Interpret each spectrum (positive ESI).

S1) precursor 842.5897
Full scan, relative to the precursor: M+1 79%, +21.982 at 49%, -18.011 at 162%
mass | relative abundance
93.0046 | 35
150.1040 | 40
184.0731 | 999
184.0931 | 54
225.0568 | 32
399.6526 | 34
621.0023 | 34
Ion formula probably C46H85NO10P+. Estimated probability 0.71. Observed at 7.0 min. CE 30.
Fragment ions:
  184.0731: C5H15NO4P+

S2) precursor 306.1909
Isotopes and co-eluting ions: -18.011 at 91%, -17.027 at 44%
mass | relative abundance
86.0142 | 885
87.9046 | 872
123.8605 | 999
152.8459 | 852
Ion formula probably C14H28NO6+. This scan alone may not settle the call. Much of the strong signal is not assigned to this ion. Observed at 7.0 min. CE 30.

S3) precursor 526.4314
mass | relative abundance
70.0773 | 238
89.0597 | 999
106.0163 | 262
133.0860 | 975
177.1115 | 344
Ion formula probably C27H60NO8+. Estimated probability 0.61. Observed at 7.0 min. CE 30.

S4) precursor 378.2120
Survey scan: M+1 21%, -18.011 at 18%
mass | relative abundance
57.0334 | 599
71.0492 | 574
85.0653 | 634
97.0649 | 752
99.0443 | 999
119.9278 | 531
C17H32NO8+; most likely C17H28O8 as [M+NH4]+. No structure assigned. This scan alone may not settle the call. Estimated probability 0.86. Observed at 7.0 min. CE 30.
Ranked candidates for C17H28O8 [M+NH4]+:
  C(OCC(COCC1CO1)(COCC1CO1)COCC1CO1)C1CO1, p=0.34
  CCC(=O)OCC(COC(=O)CC)(COC(=O)CC)COC(=O)CC, p=0.05
  not listed, p=0.61
Fragment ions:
  57.0334: C3H5O+
  71.0492: C4H7O+
  85.0653: C5H9O+
  97.0649: C6H9O+
  99.0443: C5H7O2+

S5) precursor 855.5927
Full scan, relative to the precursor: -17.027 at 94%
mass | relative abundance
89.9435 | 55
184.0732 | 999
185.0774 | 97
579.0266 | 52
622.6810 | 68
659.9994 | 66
Tentatively the lipid PS 41:4 (C47H84NO10P, [M+H]+). What was isolated is the M+1 isotope of that ion. Estimated probability 0.69. Observed at 7.1 min. CE 30.

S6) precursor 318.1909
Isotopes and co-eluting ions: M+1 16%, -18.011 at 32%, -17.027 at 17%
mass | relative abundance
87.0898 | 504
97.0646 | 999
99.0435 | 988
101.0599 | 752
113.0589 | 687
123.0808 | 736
Ion formula probably C15H28NO6+. Estimated probability 0.87. Observed at 7.1 min. CE 30.
Fragment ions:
  97.0646: C6H9O+
  99.0435: C5H7O2+
  101.0599: C5H9O2+
  113.0589: C6H9O2+
  123.0808: C8H11O+

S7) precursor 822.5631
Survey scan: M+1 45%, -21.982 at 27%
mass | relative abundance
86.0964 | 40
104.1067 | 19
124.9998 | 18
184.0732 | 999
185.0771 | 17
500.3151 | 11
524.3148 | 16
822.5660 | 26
Ion formula probably C44H82NNaO9P+. Another ion of the same compound would help confirm this. Estimated probability 0.77. Observed at 7.1 min. CE 30.
Fragment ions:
  86.0964: C5H12N+
  822.5660: precursor

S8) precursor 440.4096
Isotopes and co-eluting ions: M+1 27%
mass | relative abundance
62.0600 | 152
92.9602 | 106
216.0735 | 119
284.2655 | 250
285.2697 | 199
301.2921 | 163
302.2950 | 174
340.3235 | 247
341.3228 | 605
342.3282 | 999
Ion formula probably C27H54NO3+. This scan alone may not settle the call. Observed at 7.1 min. CE 30.

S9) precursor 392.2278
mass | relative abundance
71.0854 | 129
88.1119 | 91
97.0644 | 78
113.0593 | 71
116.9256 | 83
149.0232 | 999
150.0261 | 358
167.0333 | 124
Ion formula probably C18H34NO8+. The call may need more than this one scan. Estimated probability 0.63. The spectrum may be mixed. Observed at 7.1 min. CE 30.
Fragment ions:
  71.0854: C5H11+
  88.1119: C5H14N+
  97.0644: C6H9O+
  113.0593: C6H9O2+
  149.0232: C8H5O3+
  167.0333: C8H7O4+

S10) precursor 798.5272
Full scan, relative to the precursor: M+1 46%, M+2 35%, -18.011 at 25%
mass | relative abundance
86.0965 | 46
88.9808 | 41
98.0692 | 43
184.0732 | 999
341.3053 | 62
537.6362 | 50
Ion formula probably C43H77NO10P+. Estimated probability 0.68. Observed at 7.1 min. CE 30.
Fragment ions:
  86.0965: C5H12N+
  184.0732: C5H15NO4P+
  341.3053: C21H41O3+

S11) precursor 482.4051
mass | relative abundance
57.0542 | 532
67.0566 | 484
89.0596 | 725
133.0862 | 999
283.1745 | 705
C25H56NO7+; most likely C25H52O7 as [M+NH4]+. No structure assigned. Likely class: Organooxygen compounds. This scan alone may not settle the call. Estimated probability 0.92. Observed at 7.1 min. CE 30.
Ranked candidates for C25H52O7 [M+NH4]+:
  CCCCCCCCCCCCCOCCOCCOCCOCCOCCOCCO, p=0.30
  CCCCCCCCCCCC(C)OCCOCCOCCOCCOCCOCCO (in silico), p=0.04
  CC(C)CCCCCCCCCCOCCOCCOCCOCCOCCOCCO, p=0.03
  not listed, p=0.63
Fragment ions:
  283.1745: C12H27O7+

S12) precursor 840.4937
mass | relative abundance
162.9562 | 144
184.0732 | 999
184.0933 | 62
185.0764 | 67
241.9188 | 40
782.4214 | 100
C46H76KNO8P+; most likely C46H76NO8P as [M+K]+. No structure assigned. Likely class: Glycerophospholipids. Another ion of the same compound would help confirm this. Estimated probability 0.76. Observed at 7.1 min. CE 30.
Fragment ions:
  162.9562: C2H5KO4P+

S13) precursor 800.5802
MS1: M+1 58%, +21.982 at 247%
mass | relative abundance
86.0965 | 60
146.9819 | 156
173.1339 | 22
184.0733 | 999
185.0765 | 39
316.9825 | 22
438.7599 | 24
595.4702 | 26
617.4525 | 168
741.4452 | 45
C44H83NO9P+; most likely C44H82NO9P as [M+H]+. No structure assigned. Likely class: Glycerophospholipids. Estimated probability 0.74. Observed at 7.1 min. CE 30.
Fragment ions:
  86.0965: C5H12N+
  184.0733: C5H15NO4P+
  617.4525: C34H66O7P+

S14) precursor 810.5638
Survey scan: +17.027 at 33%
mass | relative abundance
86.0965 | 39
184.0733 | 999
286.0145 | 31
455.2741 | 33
Ion formula probably C45H81NO9P+. Observed at 7.1 min. CE 30.
Fragment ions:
  184.0733: C5H15NO4P+

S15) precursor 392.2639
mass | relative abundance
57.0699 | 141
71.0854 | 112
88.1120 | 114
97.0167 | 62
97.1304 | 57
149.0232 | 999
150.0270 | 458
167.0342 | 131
Ion formula probably C19H38NO7+. Another ion of the same compound would help confirm this. Estimated probability 0.74. The spectrum may be mixed. Observed at 7.1 min. CE 30.
Fragment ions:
  57.0699: C4H9+
  71.0854: C5H11+
  88.1120: C5H14N+
  149.0232: C8H5O3+
  167.0342: C8H7O4+

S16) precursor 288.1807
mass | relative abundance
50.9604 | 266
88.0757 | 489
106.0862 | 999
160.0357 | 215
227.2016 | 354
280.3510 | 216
Ion formula probably C14H26NO5+. This scan alone may not settle the call. Estimated probability 0.90. The spectrum may be mixed. Observed at 7.1 min. CE 30.
Fragment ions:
  88.0757: C4H10NO+
  106.0862: C4H12NO2+

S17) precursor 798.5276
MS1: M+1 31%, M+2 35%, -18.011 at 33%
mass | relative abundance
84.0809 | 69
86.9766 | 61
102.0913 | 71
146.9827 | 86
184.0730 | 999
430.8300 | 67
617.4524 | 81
Probably PS 37:4, C43H76NO10P, as [M+H]+. Estimated probability 0.84. Observed at 7.1 min. CE 30.
Fragment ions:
  84.0809: C5H10N+
  102.0913: C5H12NO+
  184.0730: C5H15NO4P+
  617.4524: C34H66O7P+

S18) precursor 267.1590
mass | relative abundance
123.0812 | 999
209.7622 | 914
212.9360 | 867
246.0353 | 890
Ion formula probably C15H23O4+. This scan alone may not settle the call. Much of the strong signal is not assigned to this ion. Observed at 7.1 min. CE 30.

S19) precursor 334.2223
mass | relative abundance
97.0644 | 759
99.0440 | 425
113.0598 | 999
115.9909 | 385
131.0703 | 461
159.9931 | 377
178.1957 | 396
The ion is C16H32NO6+. This scan alone may not settle the call. Estimated probability 0.93. The spectrum may be mixed. Observed at 7.1 min. CE 30.
Fragment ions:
  97.0644: C6H9O+
  99.0440: C5H7O2+
  113.0598: C6H9O2+
  131.0703: C6H11O3+

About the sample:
Instrument: Thermo Orbitrap ID-X Tribrid
Method: positive mode lipidomics, C18
Run type: pooled QC
Run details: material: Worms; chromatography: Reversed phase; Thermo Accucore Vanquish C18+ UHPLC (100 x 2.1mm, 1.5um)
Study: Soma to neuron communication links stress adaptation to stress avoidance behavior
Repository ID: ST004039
